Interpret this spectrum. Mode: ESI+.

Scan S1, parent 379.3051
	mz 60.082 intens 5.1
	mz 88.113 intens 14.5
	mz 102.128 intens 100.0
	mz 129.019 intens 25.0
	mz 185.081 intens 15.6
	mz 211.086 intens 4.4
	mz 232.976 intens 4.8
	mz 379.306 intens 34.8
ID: Small ions: 102.128 C6H16N+, 88.113 C5H14N+, 60.082 C3H10N+. Formula: undetermined. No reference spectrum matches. tR 137 s.

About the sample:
Sample origin: Homo sapiens
Extract: chloroform/methanol (2:1)
Method: positive mode (ESI+)
Material: plasma
Study: Metabolic detection of malignant brain gliomas through lipidomic analysis
Keywords: Malignant brain gliomas, Lipidomics
